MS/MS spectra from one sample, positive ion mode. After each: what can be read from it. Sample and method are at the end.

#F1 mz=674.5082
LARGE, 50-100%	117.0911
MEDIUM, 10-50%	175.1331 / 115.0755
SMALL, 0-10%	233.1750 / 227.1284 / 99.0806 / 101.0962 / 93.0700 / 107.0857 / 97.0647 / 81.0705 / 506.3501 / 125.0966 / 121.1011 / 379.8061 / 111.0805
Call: [M+NH4]+ of C33H68O12, probably PPG (11), CC(O)COC(C)COC(C)COC(C)COC(C)COC(C)COC(C)COC(C)COC(C)COC(C)COC(C)CO. Class: Organooxygen compounds. (p = 0.70). It comes off at 5.2 min.
Peak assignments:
  233.1750 C12H25O4+
  227.1284 C12H19O4+
  175.1331 C9H19O3+
  117.0911 C6H13O2+
  115.0755 C6H11O2+
  101.0962 C6H13O+
  99.0806 C6H11O+
Candidates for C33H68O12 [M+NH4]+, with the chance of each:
  PPG (11), CC(O)COC(C)COC(C)COC(C)COC(C)COC(C)COC(C)COC(C)COC(C)COC(C)COC(C)CO: 0.70
  other: 0.30

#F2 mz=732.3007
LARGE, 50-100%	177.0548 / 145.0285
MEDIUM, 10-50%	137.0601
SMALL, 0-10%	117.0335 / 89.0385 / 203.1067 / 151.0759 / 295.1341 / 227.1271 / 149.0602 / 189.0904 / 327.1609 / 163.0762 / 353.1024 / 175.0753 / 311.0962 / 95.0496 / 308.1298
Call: [M+NH4]+ of C40H42O12; best candidate, uncertain: COc1cc(C=CC(=O)OCC(Cc2ccc(O)c(OC)c2)C(COC(=O)C=Cc2ccc(O)c(OC)c2)Cc2ccc(O)c(OC)c2)ccc1O. (p = 0.65). It comes off at 5.3 min.
Peak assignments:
  177.0548 C10H9O3+
  145.0285 C9H5O2+
  137.0601 C8H9O2+
  117.0335 C8H5O+
Candidates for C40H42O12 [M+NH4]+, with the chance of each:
  COc1cc(C=CC(=O)OCC(Cc2ccc(O)c(OC)c2)C(COC(=O)C=Cc2ccc(O)c(OC)c2)Cc2ccc(O)c(OC)c2)ccc1O: 0.65
  COc1ccc(C=CC(=O)OCC(Cc2ccc(O)c(OC)c2)C(COC(=O)C=Cc2ccc(O)c(OC)c2)Cc2ccc(O)c(OC)c2)cc1O: 0.07
  other: 0.28

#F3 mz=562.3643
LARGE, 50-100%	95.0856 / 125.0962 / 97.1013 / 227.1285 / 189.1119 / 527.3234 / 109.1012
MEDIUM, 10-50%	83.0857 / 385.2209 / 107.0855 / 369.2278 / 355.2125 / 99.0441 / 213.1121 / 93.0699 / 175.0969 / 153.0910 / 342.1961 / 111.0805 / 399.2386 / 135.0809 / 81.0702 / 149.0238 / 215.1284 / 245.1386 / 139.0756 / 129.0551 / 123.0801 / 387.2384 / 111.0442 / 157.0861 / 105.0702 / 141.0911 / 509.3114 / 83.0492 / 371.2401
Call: By mass alone: 157.0861 C8H13O3+, 141.0911 C8H13O2+, 135.0809 C9H11O+, 129.0551 C6H9O3+, 125.0962 C8H13O+, 111.0805 C7H11O+, 111.0442 C6H7O2+, 109.1012 C8H13+, 107.0855 C8H11+, 105.0702 C8H9+, 99.0441 C5H7O2+, 97.1013 C7H13+, 95.0856 C7H11+, 93.0699 C7H9+, 83.0857 C6H11+, 83.0492 C5H7O+, 81.0702 C6H9+. It comes off at 5.3 min.

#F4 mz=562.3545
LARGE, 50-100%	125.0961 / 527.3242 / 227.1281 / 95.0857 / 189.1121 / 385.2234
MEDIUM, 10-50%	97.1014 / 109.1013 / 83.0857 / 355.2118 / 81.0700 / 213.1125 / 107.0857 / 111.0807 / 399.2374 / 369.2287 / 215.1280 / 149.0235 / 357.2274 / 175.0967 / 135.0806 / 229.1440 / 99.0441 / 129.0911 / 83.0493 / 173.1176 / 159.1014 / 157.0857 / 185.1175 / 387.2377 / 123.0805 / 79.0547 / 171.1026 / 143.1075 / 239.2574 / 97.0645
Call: By mass alone: 173.1176 C9H17O3+, 159.1014 C8H15O3+, 135.0806 C9H11O+, 129.0911 C7H13O2+, 125.0961 C8H13O+, 123.0805 C8H11O+, 111.0807 C7H11O+, 109.1013 C8H13+, 107.0857 C8H11+, 99.0441 C5H7O2+, 97.1014 C7H13+, 95.0857 C7H11+, 83.0857 C6H11+, 83.0493 C5H7O+, 81.0700 C6H9+, 79.0547 C6H7+. It comes off at 5.3 min.

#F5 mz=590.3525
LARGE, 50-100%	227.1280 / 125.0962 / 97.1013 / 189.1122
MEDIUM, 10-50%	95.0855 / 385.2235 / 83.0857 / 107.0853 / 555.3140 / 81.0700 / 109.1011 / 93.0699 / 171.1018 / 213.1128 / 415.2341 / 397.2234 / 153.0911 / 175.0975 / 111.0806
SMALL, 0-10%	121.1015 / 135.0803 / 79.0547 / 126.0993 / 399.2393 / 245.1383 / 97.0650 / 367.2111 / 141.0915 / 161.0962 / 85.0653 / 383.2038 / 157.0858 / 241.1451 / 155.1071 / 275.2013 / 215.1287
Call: Ranked ion formulas (unconfirmed): C29H52NO11+ (score 0.31, explains 92%). Neutral losses: H2O + NH3 to 555.3140. By mass alone: 171.1018 C9H15O3+, 157.0858 C8H13O3+, 155.1071 C9H15O2+, 141.0915 C8H13O2+, 135.0803 C9H11O+, 125.0962 C8H13O+, 121.1015 C9H13+, 111.0806 C7H11O+, 109.1011 C8H13+, 107.0853 C8H11+, 97.1013 C7H13+, 97.0650 C6H9O+, 95.0855 C7H11+, 93.0699 C7H9+, 85.0653 C5H9O+, 83.0857 C6H11+, 81.0700 C6H9+, 79.0547 C6H7+. It comes off at 5.3 min.

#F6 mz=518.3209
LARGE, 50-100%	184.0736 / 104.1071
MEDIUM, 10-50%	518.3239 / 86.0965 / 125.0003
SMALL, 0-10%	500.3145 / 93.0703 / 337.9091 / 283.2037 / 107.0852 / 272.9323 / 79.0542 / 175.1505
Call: Ranked ion formulas (unconfirmed): C24H50NNaO7P+ (score 0.70, explains 82%). The first would be C24H50NO7P as [M+Na]+. Under C24H50NNaO7P+: fragments: 104.1071 C5H14NO+, 86.0965 C5H12N+. It comes off at 5.3 min.

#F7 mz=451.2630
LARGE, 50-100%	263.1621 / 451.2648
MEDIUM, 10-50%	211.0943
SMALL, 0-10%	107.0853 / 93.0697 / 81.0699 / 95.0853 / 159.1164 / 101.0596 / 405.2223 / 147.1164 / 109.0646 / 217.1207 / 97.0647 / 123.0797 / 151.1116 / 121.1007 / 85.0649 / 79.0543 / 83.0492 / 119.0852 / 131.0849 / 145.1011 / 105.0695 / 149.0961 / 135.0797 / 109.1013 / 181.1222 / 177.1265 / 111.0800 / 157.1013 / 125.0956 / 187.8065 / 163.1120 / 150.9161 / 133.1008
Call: By mass alone: 107.0853 C8H11+, 93.0697 C7H9+. It comes off at 5.3 min.

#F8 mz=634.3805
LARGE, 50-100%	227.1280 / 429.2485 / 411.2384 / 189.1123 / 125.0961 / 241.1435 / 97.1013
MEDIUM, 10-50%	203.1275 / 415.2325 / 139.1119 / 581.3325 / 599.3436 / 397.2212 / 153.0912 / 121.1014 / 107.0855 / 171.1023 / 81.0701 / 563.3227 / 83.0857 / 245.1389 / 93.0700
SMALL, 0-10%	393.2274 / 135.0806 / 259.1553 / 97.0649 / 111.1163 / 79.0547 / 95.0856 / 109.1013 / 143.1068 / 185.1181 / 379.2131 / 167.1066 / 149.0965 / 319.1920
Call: Ion formula probably C31H56NO12+. It comes off at 5.4 min.
Peak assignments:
  599.3436 C31H51O11+ loss of H2O + NH3
  581.3325 C31H49O10+ loss of 2 H2O + NH3
  563.3227 C31H47O9+ loss of H9NO3
  429.2485 C22H37O8+
  415.2325 C21H35O8+
  411.2384 C22H35O7+
  397.2212 C21H33O7+
  259.1553 C13H23O5+
  245.1389 C12H21O5+
  241.1435 C13H21O4+
  227.1280 C12H19O4+
  203.1275 C10H19O4+
  189.1123 C9H17O4+
  185.1181 C10H17O3+
  171.1023 C9H15O3+
  167.1066 C10H15O2+
  153.0912 C9H13O2+
  149.0965 C10H13O+
  143.1068 C8H15O2+
  139.1119 C9H15O+
  135.0806 C9H11O+
  125.0961 C8H13O+
  121.1014 C9H13+
  111.1163 C8H15+
  109.1013 C8H13+
  107.0855 C8H11+
  97.1013 C7H13+
  97.0649 C6H9O+
  95.0856 C7H11+
  93.0700 C7H9+
  83.0857 C6H11+
  81.0701 C6H9+
  79.0547 C6H7+

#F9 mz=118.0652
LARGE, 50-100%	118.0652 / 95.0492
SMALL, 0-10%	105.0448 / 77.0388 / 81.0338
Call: Ion formula probably C8H8N+. It comes off at 5.4 min.

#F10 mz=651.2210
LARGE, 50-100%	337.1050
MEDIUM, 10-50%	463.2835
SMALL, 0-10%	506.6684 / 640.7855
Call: Ion formula probably C36H36NaO10+. (p = 0.71). It comes off at 5.4 min.
Peak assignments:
  337.1050 C18H18NaO5+

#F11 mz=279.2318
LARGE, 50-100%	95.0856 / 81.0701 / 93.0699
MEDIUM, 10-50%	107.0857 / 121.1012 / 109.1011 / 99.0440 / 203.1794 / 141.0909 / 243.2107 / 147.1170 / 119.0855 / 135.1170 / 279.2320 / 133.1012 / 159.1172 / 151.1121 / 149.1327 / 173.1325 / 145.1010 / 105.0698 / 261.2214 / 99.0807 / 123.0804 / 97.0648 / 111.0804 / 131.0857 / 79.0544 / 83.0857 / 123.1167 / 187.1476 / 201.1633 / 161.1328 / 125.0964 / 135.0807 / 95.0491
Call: The ion is C18H31O2+. (p = 1.00). It comes off at 5.5 min.
Peak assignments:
  279.2320 precursor
  261.2214 C18H29O+ loss of H2O
  243.2107 C18H27+ loss of 2 H2O
  203.1794 C15H23+ loss of C3H8O2
  201.1633 C15H21+ loss of C3H10O2
  161.1328 C12H17+
  151.1121 C10H15O+
  149.1327 C11H17+
  147.1170 C11H15+
  145.1010 C11H13+
  141.0909 C8H13O2+
  135.1170 C10H15+
  135.0807 C9H11O+
  133.1012 C10H13+
  131.0857 C10H11+
  125.0964 C8H13O+
  123.1167 C9H15+
  123.0804 C8H11O+
  121.1012 C9H13+
  119.0855 C9H11+
  111.0804 C7H11O+
  109.1011 C8H13+
  107.0857 C8H11+
  105.0698 C8H9+
  99.0807 C6H11O+
  99.0440 C5H7O2+
  97.0648 C6H9O+
  95.0856 C7H11+
  95.0491 C6H7O+
  93.0699 C7H9+
  83.0857 C6H11+
  81.0701 C6H9+
  79.0544 C6H7+

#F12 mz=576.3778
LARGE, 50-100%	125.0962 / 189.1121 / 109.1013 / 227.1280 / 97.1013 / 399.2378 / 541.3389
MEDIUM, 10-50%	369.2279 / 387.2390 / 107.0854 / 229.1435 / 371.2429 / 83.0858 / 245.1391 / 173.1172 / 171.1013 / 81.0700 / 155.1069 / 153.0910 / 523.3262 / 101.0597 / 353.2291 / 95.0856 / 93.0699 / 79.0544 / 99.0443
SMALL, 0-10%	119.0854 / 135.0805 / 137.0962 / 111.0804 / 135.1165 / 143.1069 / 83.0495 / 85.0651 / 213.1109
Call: Ion formula probably C29H54NO10+. It comes off at 5.5 min.
Peak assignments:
  541.3389 C29H49O9+ loss of H2O + NH3
  523.3262 C29H47O8+ loss of 2 H2O + NH3
  399.2378 C21H35O7+
  387.2390 C20H35O7+
  371.2429 C20H35O6+
  369.2279 C20H33O6+
  245.1391 C12H21O5+
  229.1435 C12H21O4+
  227.1280 C12H19O4+
  189.1121 C9H17O4+
  173.1172 C9H17O3+
  171.1013 C9H15O3+
  155.1069 C9H15O2+
  153.0910 C9H13O2+
  143.1069 C8H15O2+
  137.0962 C9H13O+
  135.1165 C10H15+
  135.0805 C9H11O+
  125.0962 C8H13O+
  119.0854 C9H11+
  111.0804 C7H11O+
  109.1013 C8H13+
  107.0854 C8H11+
  101.0597 C5H9O2+
  99.0443 C5H7O2+
  97.1013 C7H13+
  95.0856 C7H11+
  93.0699 C7H9+
  85.0651 C5H9O+
  83.0858 C6H11+
  83.0495 C5H7O+
  81.0700 C6H9+
  79.0544 C6H7+

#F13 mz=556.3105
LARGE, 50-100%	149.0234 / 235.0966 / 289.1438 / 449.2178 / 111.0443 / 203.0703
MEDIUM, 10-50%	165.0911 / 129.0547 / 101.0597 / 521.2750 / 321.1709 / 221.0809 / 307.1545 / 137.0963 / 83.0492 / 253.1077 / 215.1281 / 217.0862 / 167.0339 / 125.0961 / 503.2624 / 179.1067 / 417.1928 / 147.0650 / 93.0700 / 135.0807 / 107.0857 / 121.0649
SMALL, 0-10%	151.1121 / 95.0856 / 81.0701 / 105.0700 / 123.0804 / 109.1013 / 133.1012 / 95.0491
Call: C28H46NO10+; most likely C28H42O10 as [M+NH4]+. No structure assigned. (p = 0.77). It comes off at 5.5 min.
Peak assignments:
  521.2750 C28H41O9+ loss of H2O + NH3
  503.2624 C28H39O8+ loss of 2 H2O + NH3
  321.1709 C18H25O5+
  307.1545 C17H23O5+
  289.1438 C17H21O4+
  253.1077 C13H17O5+
  235.0966 C13H15O4+
  221.0809 C12H13O4+
  217.0862 C13H13O3+
  215.1281 C11H19O4+
  203.0703 C12H11O3+
  179.1067 C11H15O2+
  167.0339 C8H7O4+
  165.0911 C10H13O2+
  151.1121 C10H15O+
  149.0234 C8H5O3+
  147.0650 C6H11O4+
  137.0963 C9H13O+
  135.0807 C9H11O+
  133.1012 C10H13+
  129.0547 C6H9O3+
  125.0961 C8H13O+
  123.0804 C8H11O+
  121.0649 C8H9O+
  111.0443 C6H7O2+
  109.1013 C8H13+
  107.0857 C8H11+
  105.0700 C8H9+
  101.0597 C5H9O2+
  95.0856 C7H11+
  95.0491 C6H7O+
  93.0700 C7H9+
  83.0492 C5H7O+
  81.0701 C6H9+

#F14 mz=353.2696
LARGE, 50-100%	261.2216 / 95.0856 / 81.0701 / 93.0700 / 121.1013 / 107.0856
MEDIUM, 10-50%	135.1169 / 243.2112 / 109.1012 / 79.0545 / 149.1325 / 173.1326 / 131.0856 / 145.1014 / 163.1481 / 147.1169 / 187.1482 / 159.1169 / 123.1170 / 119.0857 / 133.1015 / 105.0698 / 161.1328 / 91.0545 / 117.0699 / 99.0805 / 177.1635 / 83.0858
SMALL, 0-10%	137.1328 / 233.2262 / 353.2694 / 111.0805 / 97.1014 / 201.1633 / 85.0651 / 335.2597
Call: A weak lead: MG 18:3, C21H36O4, [M+H]+. (p = 0.57). It comes off at 5.5 min.
Peak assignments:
  353.2694 precursor
  261.2216 C18H29O+ loss of C3H8O3
  243.2112 C18H27+
  233.2262 C17H29+
  187.1482 C14H19+
  177.1635 C13H21+
  173.1326 C13H17+
  163.1481 C12H19+
  161.1328 C12H17+
  159.1169 C12H15+
  149.1325 C11H17+
  147.1169 C11H15+
  145.1014 C11H13+
  137.1328 C10H17+
  135.1169 C10H15+
  133.1015 C10H13+
  131.0856 C10H11+
  123.1170 C9H15+
  121.1013 C9H13+
  119.0857 C9H11+
  117.0699 C9H9+
  111.0805 C7H11O+
  109.1012 C8H13+
  107.0856 C8H11+
  105.0698 C8H9+
  99.0805 C6H11O+
  97.1014 C7H13+
  95.0856 C7H11+
  93.0700 C7H9+
  91.0545 C7H7+
  85.0651 C5H9O+
  83.0858 C6H11+
  81.0701 C6H9+
  79.0545 C6H7+

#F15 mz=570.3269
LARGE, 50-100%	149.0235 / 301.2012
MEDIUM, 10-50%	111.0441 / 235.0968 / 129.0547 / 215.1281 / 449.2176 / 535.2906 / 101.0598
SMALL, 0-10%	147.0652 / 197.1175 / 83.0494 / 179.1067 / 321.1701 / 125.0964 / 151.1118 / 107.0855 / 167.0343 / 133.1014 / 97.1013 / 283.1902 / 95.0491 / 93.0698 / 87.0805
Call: Ion formula probably C24H53NNaO10S+. Another ion of the same compound would help confirm this. (p = 0.75). It comes off at 5.5 min.
Peak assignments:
  301.2012 C16H29O5+
  235.0968 C13H15O4+
  215.1281 C11H19O4+
  197.1175 C11H17O3+
  149.0235 C8H5O3+
  147.0652 C6H11O4+
  129.0547 C6H9O3+
  111.0441 C6H7O2+
  101.0598 C5H9O2+

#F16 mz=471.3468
LARGE, 50-100%	471.3506 / 453.3377 / 89.0598
MEDIUM, 10-50%	155.1431 / 107.0856 / 133.0858 / 95.0857 / 109.1011 / 121.1014 / 435.3278 / 93.0698 / 137.1326 / 173.0968 / 81.0703 / 454.3456 / 123.1164 / 275.1635 / 299.2028 / 121.0650 / 353.2477 / 85.1012 / 259.1694 / 159.0806 / 215.1430 / 133.1011 / 175.1117 / 145.1011 / 119.0856 / 135.1166 / 199.1484 / 147.1169 / 425.3406 / 149.0957 / 135.0804 / 247.1700 / 105.0700
Call: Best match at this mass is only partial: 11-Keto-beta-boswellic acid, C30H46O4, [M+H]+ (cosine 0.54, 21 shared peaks). Neutral losses: CH2O2 to 425.3406. By mass alone: 155.1431 C10H19O+, 147.1169 C11H15+, 145.1011 C11H13+, 137.1326 C10H17+, 135.1166 C10H15+, 135.0804 C9H11O+, 133.1011 C10H13+, 133.0858 C6H13O3+, 123.1164 C9H15+, 121.1014 C9H13+, 121.0650 C8H9O+, 119.0856 C9H11+, 109.1011 C8H13+, 107.0856 C8H11+, 105.0700 C8H9+, 95.0857 C7H11+, 93.0698 C7H9+, 89.0598 C4H9O2+, 85.1012 C6H13+, 81.0703 C6H9+. Often a marker: 133.0858 (polyethylene glycol unit), 89.0598 (polyethylene glycol unit); isomers are possible. It comes off at 5.5 min.

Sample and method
Species named by the depositors: Homo sapiens
Instrument: Q Exactive
Preparation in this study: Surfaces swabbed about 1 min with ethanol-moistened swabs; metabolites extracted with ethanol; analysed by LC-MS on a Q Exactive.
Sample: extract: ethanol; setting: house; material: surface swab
Data set: Homechem LCMS data
